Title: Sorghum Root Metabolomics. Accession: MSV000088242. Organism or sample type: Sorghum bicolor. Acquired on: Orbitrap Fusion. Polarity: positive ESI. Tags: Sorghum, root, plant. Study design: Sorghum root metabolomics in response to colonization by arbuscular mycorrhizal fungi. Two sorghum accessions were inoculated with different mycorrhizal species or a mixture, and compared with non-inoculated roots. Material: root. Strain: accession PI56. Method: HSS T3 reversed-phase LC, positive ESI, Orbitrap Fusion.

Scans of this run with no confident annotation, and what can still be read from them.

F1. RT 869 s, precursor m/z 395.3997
> 60 %: 84.080 [C5H10N+],123.116 [C9H15+]
25–60 %: 256.263 [C16H34NO+]
5–25 %: 322.310,378.373,395.398 [precursor]
≤ 5 %: 81.069 [C6H9+],156.073,349.055
Identity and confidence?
Likely N-(2,2,6,6-tetramethylpiperidin-4-yl)hexadecanamide, CCCCCCCCCCCCCCCC(=O)NC1CC(C)(C)NC(C)(C)C1 or a close isomer (C25H50N2O, [M+H]+).
Candidates for C25H50N2O [M+H]+, with the chance of each: N-(2,2,6,6-tetramethylpiperidin-4-yl)hexadecanamide, CCCCCCCCCCCCCCCC(=O)NC1CC(C)(C)NC(C)(C)C1 (70%) | none of these (30%)

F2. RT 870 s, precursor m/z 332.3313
> 60 %: 119.085 [C9H11+]
5–25 %: 101.929,131.906,212.237,214.252 [C14H32N+],298.012,332.335
Which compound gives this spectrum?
Likely dodecyl-[(4-ethylphenyl)methyl]-dimethylazanium, CCCCCCCCCCCC[N+](C)(C)Cc1ccc(CC)cc1 or a close isomer (C23H42N, [M]+).
Candidates for C23H42N [M]+, with the chance of each: dodecyl-[(4-ethylphenyl)methyl]-dimethylazanium, CCCCCCCCCCCC[N+](C)(C)Cc1ccc(CC)cc1 (71%) | none of these (29%)

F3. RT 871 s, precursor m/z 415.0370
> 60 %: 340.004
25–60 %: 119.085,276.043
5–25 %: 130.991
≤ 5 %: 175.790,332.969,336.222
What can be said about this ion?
Neutral losses: C2H5NO2 to 340.004. Fragments with one fitting formula: 119.085 C9H11+.

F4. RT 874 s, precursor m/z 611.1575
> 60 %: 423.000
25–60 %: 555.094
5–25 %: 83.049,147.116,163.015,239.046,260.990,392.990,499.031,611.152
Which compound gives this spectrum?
Neutral losses: C4H8 to 555.094. Fragments with one fitting formula: 147.116 C11H15+, 83.049 C5H7O+.

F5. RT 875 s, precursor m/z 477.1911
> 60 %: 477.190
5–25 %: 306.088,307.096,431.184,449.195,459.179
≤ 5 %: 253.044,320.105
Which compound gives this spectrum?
Neutral losses: H2O to 459.179, CO to 449.195, CH2O2 to 431.184.

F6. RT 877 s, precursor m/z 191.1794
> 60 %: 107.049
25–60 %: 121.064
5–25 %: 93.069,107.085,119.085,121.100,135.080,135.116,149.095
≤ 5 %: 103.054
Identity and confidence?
Ion formula probably C14H23+. The call may need more than this one scan. Some main peaks are unassigned, so the spectrum may be mixed.

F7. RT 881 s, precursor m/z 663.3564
> 60 %: 663.355 [precursor]
25–60 %: 501.302 [C24H46NaO9+]
≤ 5 %: 117.974,275.051,298.348,347.096 [C14H19O10+],421.056,429.330,495.952,513.120
Best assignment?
Ion formula probably C30H56NaO14+.

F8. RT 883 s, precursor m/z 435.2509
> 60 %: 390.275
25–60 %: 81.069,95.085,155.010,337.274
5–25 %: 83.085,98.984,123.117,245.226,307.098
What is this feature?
Ion formula C21H40O7P+; adduct and structure open.

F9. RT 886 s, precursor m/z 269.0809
> 60 %: 269.081 [precursor]
25–60 %: 254.057 [C15H10O4+•]
5–25 %: 80.065,92.946,137.131,226.062 [C14H10O3+•]
≤ 5 %: 196.002
What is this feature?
Likely formula C16H12O4 ([M+H]+, ion C16H13O4+).

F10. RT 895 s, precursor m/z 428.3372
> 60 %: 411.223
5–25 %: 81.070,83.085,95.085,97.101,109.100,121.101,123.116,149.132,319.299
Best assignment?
Ion formula probably C24H46NO5+. Some main peaks are unassigned, so the spectrum may be mixed.

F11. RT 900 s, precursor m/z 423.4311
> 60 %: 84.080 [C5H10N+],123.116 [C9H15+]
25–60 %: 284.295
5–25 %: 350.342,389.081,423.432 [precursor]
What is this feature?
Likely N-(2,2,6,6-tetramethylpiperidin-4-yl)octadecanamide, CCCCCCCCCCCCCCCCCC(=O)NC1CC(C)(C)NC(C)(C)C1 or a close isomer (C27H54N2O, [M+H]+).
Candidates for C27H54N2O [M+H]+, with the chance of each: N-(2,2,6,6-tetramethylpiperidin-4-yl)octadecanamide, CCCCCCCCCCCCCCCCCC(=O)NC1CC(C)(C)NC(C)(C)C1 (72%) | none of these (28%)

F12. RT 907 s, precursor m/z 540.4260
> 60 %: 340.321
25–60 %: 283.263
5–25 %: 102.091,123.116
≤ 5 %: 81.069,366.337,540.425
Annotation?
Ion formula C31H58NO6+; adduct and structure open.

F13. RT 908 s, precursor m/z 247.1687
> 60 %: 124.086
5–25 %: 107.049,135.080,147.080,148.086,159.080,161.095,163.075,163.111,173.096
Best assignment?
The ion at 124.086 would be the monomer if this is a proton-bound dimer. Fragments with one fitting formula: 163.111 C11H15O+, 135.080 C9H11O+, 107.049 C7H7O+.

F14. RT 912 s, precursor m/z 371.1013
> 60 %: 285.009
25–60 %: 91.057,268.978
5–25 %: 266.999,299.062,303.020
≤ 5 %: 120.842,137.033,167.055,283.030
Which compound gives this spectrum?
Likely siloxane background ion.

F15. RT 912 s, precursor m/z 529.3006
> 60 %: 261.221 [C18H29O+]
5–25 %: 95.085 [C7H11+],109.100 [C8H13+],121.100 [C9H13+],135.116 [C10H15+],145.100 [C11H13+],149.132 [C11H17+],163.147 [C12H19+],173.132 [C13H17+],243.210 [C18H27+]
Annotation?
Likely formula C27H44O10 ([M+H]+, ion C27H45O10+).

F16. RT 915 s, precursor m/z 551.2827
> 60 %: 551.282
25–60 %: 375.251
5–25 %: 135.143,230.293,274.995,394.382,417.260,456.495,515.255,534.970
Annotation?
Ion formula C27H44NaO10+; adduct and structure open. A better scan would help confirm this.

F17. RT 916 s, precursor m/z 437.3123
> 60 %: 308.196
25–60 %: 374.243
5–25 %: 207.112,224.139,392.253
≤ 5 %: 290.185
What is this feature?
Ranked ion formulas (unconfirmed): C23H41N4O4+, score 0.74. The first would be C23H40N4O4 as [M+H]+. Under C23H41N4O4+: main product ions: 392.253 C21H34N3O4+, 374.243 C21H32N3O3+, 308.196 C16H26N3O3+, 224.139 C11H18N3O2+, 207.112 C11H15N2O2+.

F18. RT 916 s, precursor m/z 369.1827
> 60 %: 83.049 [C5H7O+]
25–60 %: 175.015 [C6H8O4P+],257.056 [C11H14O5P+]
5–25 %: 105.069 [C8H9+],147.116 [C11H15+],227.046 [C10H12O4P+],313.119 [C15H22O5P+ (loss of C4H8)]
≤ 5 %: 266.740
Best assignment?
Ion formula probably C19H30O5P+.
Candidates for C19H29O5P [M+H]+, with the chance of each: CC(C)(C)c1ccc(OP2(=O)OCC3(COC3)CO2)c(C(C)(C)C)c1 (in silico) (14%) | none of these (86%)

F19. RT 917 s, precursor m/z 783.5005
> 60 %: 308.197 [C18H28O4+•]
25–60 %: 374.244 [C23H34O4+•]
5–25 %: 207.113 [C11H15N2O2+],392.254 [C23H36O5+•]
≤ 5 %: 224.139 [C11H18N3O2+]
What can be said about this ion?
Ion formula probably C42H67N6O8+. This ion alone may not settle the call.

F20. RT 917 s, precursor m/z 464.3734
> 60 %: 308.196 [C18H28O4+•]
25–60 %: 374.244
5–25 %: 80.046,163.944,176.818,224.138
Identity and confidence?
Ion formula probably C28H50NO4+.

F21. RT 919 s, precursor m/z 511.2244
> 60 %: 119.085 [C9H11+]
25–60 %: 215.046 [C9H12O4P+],393.146 [C27H21O3+]
5–25 %: 83.049 [C5H7O+],91.054 [C7H7+],175.015 [C6H8O4P+],275.068,315.100 [C21H15O3+],333.125,433.178
What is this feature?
Ion formula probably C29H36O6P+.
Candidates for C29H35O6P [M+H]+, with the chance of each: CC(C)(c1ccccc1)c1ccc(OP2(=O)OCC(CO)(CO)CO2)c(C(C)(C)c2ccccc2)c1 (in silico) (10%) | none of these (90%)

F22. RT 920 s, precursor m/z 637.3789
> 60 %: 313.273 [C19H37O3+]
5–25 %: 85.028 [C4H5O2+],91.038 [C3H7O3+],97.028 [C5H5O2+],99.043 [C5H7O2+],109.028 [C6H5O2+],127.038 [C6H7O3+],145.049 [C6H9O4+],239.235 [C16H31O+],257.247
Which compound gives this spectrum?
Ion formula probably C31H57O13+.

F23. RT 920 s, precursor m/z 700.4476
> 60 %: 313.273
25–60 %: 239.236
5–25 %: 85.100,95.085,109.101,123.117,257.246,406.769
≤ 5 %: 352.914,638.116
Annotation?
Ion formula probably C33H66NO14+.

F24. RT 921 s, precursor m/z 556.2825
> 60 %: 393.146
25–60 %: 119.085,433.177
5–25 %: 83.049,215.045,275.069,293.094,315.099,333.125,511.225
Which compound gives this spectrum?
Fragments with one fitting formula: 119.085 C9H11+, 83.049 C5H7O+.

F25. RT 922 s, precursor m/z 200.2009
> 60 %: 88.075 [C4H10NO+],200.201 [precursor]
25–60 %: 102.091 [C5H12NO+ (loss of C7H14)]
5–25 %: 83.085 [C6H11+],95.085 [C7H11+],116.106 [C6H14NO+ (loss of C6H12)]
≤ 5 %: 109.100,114.127 [C7H16N+ (loss of C5H10O)],130.122 [C7H16NO+ (loss of C5H10)],144.138 [C8H18NO+ (loss of C4H8)]
What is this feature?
Likely Dodecanamide, CCCCCCCCCCCC(N)=O or a close isomer (C12H25NO, [M+H]+).
Candidates for C12H25NO [M+H]+, with the chance of each: Dodecanamide, CCCCCCCCCCCC(N)=O (82%) | none of these (18%)

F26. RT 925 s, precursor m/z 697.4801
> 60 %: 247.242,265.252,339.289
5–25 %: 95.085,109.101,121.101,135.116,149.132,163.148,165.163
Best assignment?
Fragments with one fitting formula: 165.163 C12H21+, 163.148 C12H19+, 149.132 C11H17+, 135.116 C10H15+, 121.101 C9H13+, 109.101 C8H13+, 95.085 C7H11+.

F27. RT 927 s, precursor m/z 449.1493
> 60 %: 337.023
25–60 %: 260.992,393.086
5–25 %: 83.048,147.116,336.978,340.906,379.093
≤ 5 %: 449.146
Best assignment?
Likely formula C19H30O8P2 ([M+H]+, ion C19H31O8P2+).

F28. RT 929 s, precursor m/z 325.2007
> 60 %: 209.117 [C12H17O3+]
5–25 %: 153.054 [C8H9O3+],191.106 [C12H15O2+],237.112 [C13H17O4+ (loss of C5H12O)]
≤ 5 %: 111.044 [C6H7O2+],113.026,120.942
Annotation?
Likely formula C18H28O5 ([M+H]+, ion C18H29O5+).

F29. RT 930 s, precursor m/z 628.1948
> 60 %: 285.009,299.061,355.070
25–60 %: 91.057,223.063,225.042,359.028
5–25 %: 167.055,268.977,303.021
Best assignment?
Likely siloxane background ion.

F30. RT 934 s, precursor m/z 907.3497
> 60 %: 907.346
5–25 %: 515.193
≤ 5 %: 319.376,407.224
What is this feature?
Tentatively CC(C)(c1ccccc1)c1ccc(OP2(=O)OCC3(CO2)COP(=O)(Oc2ccc(C(C)(C)c4ccccc4)cc2C(C)(C)c2ccccc2)OC3)c(C(C)(C)c2ccccc2)c1 (C53H58O8P2, [M+Na]+). This ion alone may not settle the call.

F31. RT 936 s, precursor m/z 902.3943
> 60 %: 119.085 [C9H11+]
25–60 %: 377.055 [C21H14O5P+],571.164 [C36H28O5P+],649.211,689.242 [C41H41NO5P2+•]
5–25 %: 91.054 [C7H7+],495.134 [C30H24O5P+],611.195 [C39H32O5P+],729.271 [C41H47O8P2+],807.320
What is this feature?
Ion formula probably C53H62NO8P2+. This ion alone may not settle the call.

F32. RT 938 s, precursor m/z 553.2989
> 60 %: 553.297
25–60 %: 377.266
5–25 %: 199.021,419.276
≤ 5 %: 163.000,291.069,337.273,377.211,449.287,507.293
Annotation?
Likely formula C27H46O10 ([M+Na]+, ion C27H46NaO10+).

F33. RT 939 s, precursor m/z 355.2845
> 60 %: 81.069 [C6H9+],95.085 [C7H11+],109.101 [C8H13+]
25–60 %: 107.085 [C8H11+],121.101 [C9H13+],123.116 [C9H15+],133.101 [C10H13+],147.116 [C11H15+],161.132 [C12H17+],245.226 [C18H29+]
Best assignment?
Likely formula C21H38O4 ([M+H]+, ion C21H39O4+).

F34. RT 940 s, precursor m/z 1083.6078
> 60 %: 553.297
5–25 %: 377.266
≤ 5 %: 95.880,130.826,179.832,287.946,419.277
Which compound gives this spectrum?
Ion formula probably C54H92NaO20+. This ion alone may not settle the call. Some main peaks are unassigned, so the spectrum may be mixed.
